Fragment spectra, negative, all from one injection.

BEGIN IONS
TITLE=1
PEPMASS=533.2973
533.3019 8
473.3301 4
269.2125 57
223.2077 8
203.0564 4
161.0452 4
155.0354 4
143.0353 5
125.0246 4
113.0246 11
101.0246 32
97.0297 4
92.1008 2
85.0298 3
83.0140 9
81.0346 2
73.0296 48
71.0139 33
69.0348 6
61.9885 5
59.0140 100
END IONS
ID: Peaks explained: 269.2125 C16H29O3-, 73.0296 C3H5O2-, 71.0139 C3H3O2-, 59.0140 C2H3O2-. Ion C26H45O11-, likely [M-H]- of C26H46O11; structure open. Confidence 0.79. CE 27.5.

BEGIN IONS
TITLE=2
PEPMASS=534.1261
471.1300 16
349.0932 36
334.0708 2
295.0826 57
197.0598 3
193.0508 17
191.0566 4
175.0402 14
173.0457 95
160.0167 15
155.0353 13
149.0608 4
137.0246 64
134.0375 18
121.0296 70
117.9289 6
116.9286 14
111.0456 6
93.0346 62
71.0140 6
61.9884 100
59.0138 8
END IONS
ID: Candidate ion formulas, none certain: C24H24NO13- 0.59. Under C24H24NO13-: main product ions: 173.0457 C7H9O5-, 137.0246 C7H5O3-, 121.0296 C7H5O2-, 93.0346 C6H5O-. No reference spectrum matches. CE 27.5.

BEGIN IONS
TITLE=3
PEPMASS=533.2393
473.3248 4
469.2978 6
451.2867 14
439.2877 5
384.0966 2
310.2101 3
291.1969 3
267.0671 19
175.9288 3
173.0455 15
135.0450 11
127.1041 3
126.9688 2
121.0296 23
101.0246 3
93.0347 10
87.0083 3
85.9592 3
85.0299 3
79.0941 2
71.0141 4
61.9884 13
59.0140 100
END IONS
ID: Main product ions: 267.0671 C16H11O4-, 173.0455 C7H9O5-, 121.0296 C7H5O2-, 59.0140 C2H3O2-. Tentative composition C28H37O10-. Confidence 0.60. CE 27.5.

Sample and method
Study organism: Prunus persica
Instrument: Q Exactive
Title: Reference metabolome of Prunus persica, several tissues, redundant spectra removed
